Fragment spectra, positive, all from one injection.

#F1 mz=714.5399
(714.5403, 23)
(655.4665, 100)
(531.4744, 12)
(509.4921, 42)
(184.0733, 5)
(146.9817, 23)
Likely the lipid PC O-30:0 (C38H78NO7P, [M+Na]+). tR 54.3 min.
Peaks: 714.5403: C38H78NNaO7P+ precursor | 655.4665: C35H69NaO7P+ (C3H9N lost) | 531.4744: C33H64NaO3+ | 509.4921: C33H65O3+ | 146.9817: C2H5NaO4P+

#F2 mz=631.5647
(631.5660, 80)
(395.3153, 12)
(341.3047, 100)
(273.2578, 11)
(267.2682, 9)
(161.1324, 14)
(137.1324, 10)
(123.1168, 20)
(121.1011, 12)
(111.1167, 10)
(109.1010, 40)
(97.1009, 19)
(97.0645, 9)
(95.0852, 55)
Ion C41H75O4+, likely [M+H-H2O]+ of C41H76O5; structure open. Class: Glycerolipids. tR 54.4 min.
Peaks: 631.5660: C41H75O4+ precursor | 395.3153: C24H43O4+ | 341.3047: C21H41O3+ | 273.2578: C20H33+ | 267.2682: C18H35O+ | 161.1324: C12H17+ | 137.1324: C10H17+ | 123.1168: C9H15+ | 121.1011: C9H13+ | 111.1167: C8H15+ | 109.1010: C8H13+ | 97.1009: C7H13+ | 97.0645: C6H9O+ | 95.0852: C7H11+

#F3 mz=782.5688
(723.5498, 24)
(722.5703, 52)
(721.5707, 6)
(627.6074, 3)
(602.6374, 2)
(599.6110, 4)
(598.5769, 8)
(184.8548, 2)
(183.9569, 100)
Ion formula probably C44H81NO8P+. tR 54.4 min.

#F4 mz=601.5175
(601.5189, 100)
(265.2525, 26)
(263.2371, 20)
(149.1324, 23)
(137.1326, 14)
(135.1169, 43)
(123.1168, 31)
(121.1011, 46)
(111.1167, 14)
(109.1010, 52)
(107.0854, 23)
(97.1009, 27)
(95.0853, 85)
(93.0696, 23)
Ion C39H69O4+, likely [M+H-H2O]+ of C39H70O5; structure open. tR 54.4 min.
Peaks: 601.5189: C39H69O4+ precursor | 265.2525: C18H33O+ | 263.2371: C18H31O+ | 149.1324: C11H17+ | 137.1326: C10H17+ | 135.1169: C10H15+ | 123.1168: C9H15+ | 121.1011: C9H13+ | 111.1167: C8H15+ | 109.1010: C8H13+ | 107.0854: C8H11+ | 97.1009: C7H13+ | 95.0853: C7H11+ | 93.0696: C7H9+

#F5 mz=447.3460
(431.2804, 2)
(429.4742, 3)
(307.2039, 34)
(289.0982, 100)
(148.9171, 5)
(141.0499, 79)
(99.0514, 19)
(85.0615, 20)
Ion formula probably C28H47O4+. Much of the strong signal is not assigned to this ion. tR 54.4 min.

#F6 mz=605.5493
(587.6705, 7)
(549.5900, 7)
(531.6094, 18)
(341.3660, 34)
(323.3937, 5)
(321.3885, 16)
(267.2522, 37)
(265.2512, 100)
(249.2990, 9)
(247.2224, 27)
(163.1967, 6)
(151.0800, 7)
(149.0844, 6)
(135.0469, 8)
Ion formula probably C39H73O4+. tR 54.4 min.

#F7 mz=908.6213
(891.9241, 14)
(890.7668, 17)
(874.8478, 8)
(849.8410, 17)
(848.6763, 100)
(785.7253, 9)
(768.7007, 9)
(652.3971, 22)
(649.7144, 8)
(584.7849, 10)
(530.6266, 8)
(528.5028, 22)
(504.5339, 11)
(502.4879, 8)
Ion formula probably C47H91NO13P+. Much of the strong signal is not assigned to this ion. tR 54.5 min.

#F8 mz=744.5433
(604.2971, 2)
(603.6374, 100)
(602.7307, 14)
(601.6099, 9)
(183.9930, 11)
Ion formula probably C41H77NO8P+. The selected precursor is its M+2 isotope peak. tR 54.5 min.

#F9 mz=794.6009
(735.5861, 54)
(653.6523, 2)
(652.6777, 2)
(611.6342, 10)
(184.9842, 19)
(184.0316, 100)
Ion C46H85NO7P+, likely [M+H]+ of C46H84NO7P; structure open. This scan alone may not settle the call. tR 54.6 min.
Peaks: 184.9842: C3H6O7P+

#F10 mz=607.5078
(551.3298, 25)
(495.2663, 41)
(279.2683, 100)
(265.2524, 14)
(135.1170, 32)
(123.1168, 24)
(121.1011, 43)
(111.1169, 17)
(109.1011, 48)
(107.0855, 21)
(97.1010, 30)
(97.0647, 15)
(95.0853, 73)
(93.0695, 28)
Ion formula probably C41H67O3+. tR 54.6 min.
Peaks: 279.2683: C19H35O+ | 265.2524: C18H33O+ | 135.1170: C10H15+ | 123.1168: C9H15+ | 121.1011: C9H13+ | 111.1169: C8H15+ | 109.1011: C8H13+ | 107.0855: C8H11+ | 97.1010: C7H13+ | 97.0647: C6H9O+ | 95.0853: C7H11+ | 93.0695: C7H9+

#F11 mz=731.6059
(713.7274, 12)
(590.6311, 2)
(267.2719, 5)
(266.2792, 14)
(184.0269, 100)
Ion formula probably C41H84N2O6P+. This scan alone may not settle the call. tR 54.8 min.

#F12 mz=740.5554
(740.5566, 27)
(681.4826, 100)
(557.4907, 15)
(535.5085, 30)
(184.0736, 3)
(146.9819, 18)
Tentatively the lipid PC O-32:1 (C40H80NO7P, [M+Na]+). tR 55.0 min.
Peaks: 740.5566: C40H80NNaO7P+ precursor | 681.4826: C37H71NaO7P+ (C3H9N lost) | 535.5085: C35H67O3+ | 146.9819: C2H5NaO4P+

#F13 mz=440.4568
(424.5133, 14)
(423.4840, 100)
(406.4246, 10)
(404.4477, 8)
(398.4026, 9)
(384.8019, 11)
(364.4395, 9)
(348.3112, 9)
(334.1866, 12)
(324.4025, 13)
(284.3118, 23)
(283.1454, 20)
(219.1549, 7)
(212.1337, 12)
Ion formula probably C27H58N3O+. This scan alone may not settle the call. Much of the strong signal is not assigned to this ion. tR 55.0 min.

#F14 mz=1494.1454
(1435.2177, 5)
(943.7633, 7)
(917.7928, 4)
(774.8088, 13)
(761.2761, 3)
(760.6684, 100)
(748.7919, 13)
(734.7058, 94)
Ion formula probably C80H164N2NaO16P2+. This ion alone may not settle the call. Much of the strong signal is not assigned to this ion. tR 55.2 min.

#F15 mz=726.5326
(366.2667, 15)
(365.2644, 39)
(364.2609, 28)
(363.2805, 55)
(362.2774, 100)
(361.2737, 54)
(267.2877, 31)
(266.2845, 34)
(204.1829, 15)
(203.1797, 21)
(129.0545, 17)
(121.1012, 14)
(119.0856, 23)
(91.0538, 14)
Ion formula probably C41H75NO7P+. The selected precursor is its M+2 isotope peak. tR 55.3 min.

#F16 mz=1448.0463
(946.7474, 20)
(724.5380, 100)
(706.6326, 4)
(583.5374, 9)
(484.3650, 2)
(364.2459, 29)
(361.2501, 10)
Ion formula probably C82H149N2O14P2+. This ion alone may not settle the call. Much of the strong signal is not assigned to this ion. tR 55.4 min.

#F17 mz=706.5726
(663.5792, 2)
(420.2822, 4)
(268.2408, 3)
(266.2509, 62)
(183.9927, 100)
Ion formula probably C39H81NO7P+. This scan alone may not settle the call. tR 55.4 min.

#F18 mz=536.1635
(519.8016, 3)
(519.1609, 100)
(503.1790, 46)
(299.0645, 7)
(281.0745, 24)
Likely siloxane background ion. This scan alone may not settle the call. tR 55.4 min.

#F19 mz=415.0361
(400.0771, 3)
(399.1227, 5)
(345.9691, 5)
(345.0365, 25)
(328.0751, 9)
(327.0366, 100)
Likely inorganic or metal-containing ion. This scan alone may not settle the call. tR 55.5 min.

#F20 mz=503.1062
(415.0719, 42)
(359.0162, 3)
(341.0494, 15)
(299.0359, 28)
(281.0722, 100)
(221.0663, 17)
Likely siloxane background ion. This scan alone may not settle the call. tR 55.6 min.

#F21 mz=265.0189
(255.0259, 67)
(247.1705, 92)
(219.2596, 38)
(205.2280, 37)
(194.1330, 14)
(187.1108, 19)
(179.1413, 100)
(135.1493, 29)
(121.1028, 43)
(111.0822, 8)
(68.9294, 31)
Likely inorganic or metal-containing ion. This scan alone may not settle the call. tR 55.6 min.

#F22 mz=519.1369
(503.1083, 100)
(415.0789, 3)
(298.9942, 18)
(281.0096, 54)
Likely siloxane background ion. This scan alone may not settle the call. tR 55.6 min.

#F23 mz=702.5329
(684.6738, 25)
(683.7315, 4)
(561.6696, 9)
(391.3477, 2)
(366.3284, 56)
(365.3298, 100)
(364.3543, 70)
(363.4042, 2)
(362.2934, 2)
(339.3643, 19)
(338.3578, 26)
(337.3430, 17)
Ion formula probably C39H75NO7P+. The selected precursor is its M+2 isotope peak. tR 55.9 min.

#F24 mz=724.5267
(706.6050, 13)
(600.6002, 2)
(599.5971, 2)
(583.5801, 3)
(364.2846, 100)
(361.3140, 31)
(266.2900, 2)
Ion formula probably C41H75NO7P+. This scan alone may not settle the call. tR 55.9 min.
Peaks: 364.2846: C22H38NO3+

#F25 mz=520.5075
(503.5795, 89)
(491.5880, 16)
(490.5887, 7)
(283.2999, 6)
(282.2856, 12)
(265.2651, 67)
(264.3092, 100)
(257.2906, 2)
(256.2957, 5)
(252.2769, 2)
Composition C34H66NO2+; not identified further. This scan alone may not settle the call. Much of the strong signal is not assigned to this ion. tR 56.0 min.

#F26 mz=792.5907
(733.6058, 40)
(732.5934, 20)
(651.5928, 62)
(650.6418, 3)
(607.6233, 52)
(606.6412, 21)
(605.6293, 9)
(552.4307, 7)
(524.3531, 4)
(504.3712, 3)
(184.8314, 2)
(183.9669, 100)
Ion formula probably C46H83NO7P+. This scan alone may not settle the call. Much of the strong signal is not assigned to this ion. tR 56.0 min.

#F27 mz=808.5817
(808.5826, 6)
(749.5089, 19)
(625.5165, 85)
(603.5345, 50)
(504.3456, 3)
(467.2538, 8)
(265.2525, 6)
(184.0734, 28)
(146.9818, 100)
Tentatively the lipid PC 36:2 (C44H84NO8P, [M+Na]+). This scan alone may not settle the call. tR 56.1 min.
Peaks: 808.5826: C44H84NNaO8P+ precursor | 749.5089: C41H75NaO8P+ (C3H9N lost) | 603.5345: C39H71O4+ | 467.2538: C23H41NaO6P+ | 265.2525: C18H33O+ | 146.9818: C2H5NaO4P+

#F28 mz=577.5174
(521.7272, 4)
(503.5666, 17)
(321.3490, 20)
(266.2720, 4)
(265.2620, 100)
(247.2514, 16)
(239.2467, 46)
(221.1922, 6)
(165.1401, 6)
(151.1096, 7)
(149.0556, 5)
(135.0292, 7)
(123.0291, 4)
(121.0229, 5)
Composition C37H69O4+; not identified further. This scan alone may not settle the call. Much of the strong signal is not assigned to this ion. tR 56.1 min.

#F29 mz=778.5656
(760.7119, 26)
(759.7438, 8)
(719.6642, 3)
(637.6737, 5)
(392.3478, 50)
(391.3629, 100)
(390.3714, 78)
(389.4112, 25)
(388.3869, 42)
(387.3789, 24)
Ion formula probably C45H79NO7P+. The selected precursor is its M+2 isotope peak. tR 56.1 min.

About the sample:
Organism or sample type: Homo sapiens
MS platform: LTQ Orbitrap Velos
Study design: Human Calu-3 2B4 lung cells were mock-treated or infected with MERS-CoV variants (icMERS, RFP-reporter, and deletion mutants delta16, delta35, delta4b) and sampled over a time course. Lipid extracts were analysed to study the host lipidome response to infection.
Treatment: mock infection
Method: lipidomics, positive mode
Material: Calu-3 2B4 cells
Time: 0 hours
Dataset: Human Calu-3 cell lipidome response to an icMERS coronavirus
